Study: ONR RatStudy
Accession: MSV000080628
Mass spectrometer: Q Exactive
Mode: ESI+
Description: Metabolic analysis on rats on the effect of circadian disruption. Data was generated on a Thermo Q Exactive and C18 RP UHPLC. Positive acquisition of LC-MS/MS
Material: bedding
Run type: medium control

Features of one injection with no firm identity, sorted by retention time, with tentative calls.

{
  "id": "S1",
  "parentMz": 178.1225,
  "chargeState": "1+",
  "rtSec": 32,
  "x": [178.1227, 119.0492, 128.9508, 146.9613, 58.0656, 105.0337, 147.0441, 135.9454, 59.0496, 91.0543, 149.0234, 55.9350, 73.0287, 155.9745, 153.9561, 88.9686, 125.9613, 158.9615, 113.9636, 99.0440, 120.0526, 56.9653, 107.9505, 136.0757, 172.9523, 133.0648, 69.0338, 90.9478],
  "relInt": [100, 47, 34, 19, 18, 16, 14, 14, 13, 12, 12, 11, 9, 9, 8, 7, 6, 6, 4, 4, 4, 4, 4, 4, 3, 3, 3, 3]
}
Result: Tentatively trimethyl(phenacyl)azanium, C[N+](C)(C)CC(=O)c1ccccc1 (C11H16NO, [M]+).

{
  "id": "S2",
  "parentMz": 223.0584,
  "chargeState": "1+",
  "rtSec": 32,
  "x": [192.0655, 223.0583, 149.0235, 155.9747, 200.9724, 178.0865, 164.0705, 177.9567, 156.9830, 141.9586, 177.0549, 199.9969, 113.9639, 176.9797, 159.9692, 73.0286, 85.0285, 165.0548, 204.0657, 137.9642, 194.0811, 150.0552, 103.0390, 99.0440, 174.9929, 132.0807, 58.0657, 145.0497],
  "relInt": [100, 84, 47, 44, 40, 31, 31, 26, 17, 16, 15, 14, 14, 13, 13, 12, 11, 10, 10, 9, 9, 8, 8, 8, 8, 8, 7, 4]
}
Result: Low-mass fragments fit 103.0390 C4H7O3+, 85.0285 C4H5O2+, 73.0286 C3H5O2+, 58.0657 C3H8N+.

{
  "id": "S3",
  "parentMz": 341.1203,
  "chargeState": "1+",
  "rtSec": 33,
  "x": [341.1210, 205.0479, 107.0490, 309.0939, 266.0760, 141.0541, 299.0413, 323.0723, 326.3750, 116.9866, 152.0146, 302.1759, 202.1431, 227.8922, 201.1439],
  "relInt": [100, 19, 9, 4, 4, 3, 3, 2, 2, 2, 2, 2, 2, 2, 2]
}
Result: C14H22NaO8+; most likely C14H22O8 as [M+Na]+. No structure assigned.
Fragment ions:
- 107.0490: C7H7O+
- 141.0541: C7H9O3+
- 205.0479: C9H10NaO4+
- 266.0760: C11H15NaO6+•
- 309.0939: C13H18NaO7+ (loss of CH4O)
- 341.1210: C14H22NaO8+ precursor

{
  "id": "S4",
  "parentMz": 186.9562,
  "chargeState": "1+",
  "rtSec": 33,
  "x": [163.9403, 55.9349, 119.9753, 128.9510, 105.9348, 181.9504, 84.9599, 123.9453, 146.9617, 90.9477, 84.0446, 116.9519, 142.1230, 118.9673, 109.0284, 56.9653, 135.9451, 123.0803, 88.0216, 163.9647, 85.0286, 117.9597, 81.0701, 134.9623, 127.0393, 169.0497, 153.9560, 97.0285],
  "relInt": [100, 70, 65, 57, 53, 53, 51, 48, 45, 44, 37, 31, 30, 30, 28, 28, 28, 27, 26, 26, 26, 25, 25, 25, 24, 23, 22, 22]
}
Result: Likely inorganic or metal-containing ion.

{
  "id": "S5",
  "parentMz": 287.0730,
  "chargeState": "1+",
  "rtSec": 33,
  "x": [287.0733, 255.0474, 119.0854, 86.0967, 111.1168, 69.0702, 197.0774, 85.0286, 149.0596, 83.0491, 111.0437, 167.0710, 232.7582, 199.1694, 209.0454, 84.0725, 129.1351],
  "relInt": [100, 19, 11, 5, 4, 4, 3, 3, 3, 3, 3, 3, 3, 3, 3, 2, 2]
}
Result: Neutral losses: CH4O to 255.0474. Low-mass fragments fit 119.0854 C9H11+, 86.0967 C5H12N+, 85.0286 C4H5O2+, 69.0702 C5H9+.

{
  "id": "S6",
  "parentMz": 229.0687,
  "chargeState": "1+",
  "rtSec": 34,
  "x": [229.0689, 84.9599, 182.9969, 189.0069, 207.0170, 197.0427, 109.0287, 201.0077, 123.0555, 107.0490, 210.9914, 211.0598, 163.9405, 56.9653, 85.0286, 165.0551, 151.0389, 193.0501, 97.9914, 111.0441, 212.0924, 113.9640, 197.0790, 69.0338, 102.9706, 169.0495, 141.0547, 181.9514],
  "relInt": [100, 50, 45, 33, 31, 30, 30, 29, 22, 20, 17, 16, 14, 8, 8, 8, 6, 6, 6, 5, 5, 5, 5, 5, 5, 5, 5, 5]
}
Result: Ion formula probably C8H14NaO6+. The call may need more than this one scan.

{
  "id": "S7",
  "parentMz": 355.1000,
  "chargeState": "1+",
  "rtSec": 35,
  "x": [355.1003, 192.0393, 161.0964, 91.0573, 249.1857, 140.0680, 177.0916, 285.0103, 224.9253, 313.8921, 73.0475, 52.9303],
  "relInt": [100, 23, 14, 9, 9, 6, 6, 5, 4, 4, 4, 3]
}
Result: Ion formula probably C14H20NaO9+. A better scan would help confirm this.

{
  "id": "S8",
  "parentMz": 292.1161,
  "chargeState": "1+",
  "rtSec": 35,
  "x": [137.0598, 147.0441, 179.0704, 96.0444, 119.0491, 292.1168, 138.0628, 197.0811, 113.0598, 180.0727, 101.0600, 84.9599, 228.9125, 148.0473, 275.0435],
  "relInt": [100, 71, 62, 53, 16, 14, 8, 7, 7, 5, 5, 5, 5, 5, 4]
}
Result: Ion formula probably C15H18NO5+.
Fragment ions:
- 96.0444: C5H6NO+
- 101.0600: C5H9O2+
- 113.0598: C6H9O2+
- 119.0491: C8H7O+
- 137.0598: C8H9O2+
- 147.0441: C9H7O2+
- 179.0704: C10H11O3+
- 197.0811: C10H13O4+ (loss of C5H5NO)
- 292.1168: C15H18NO5+ precursor
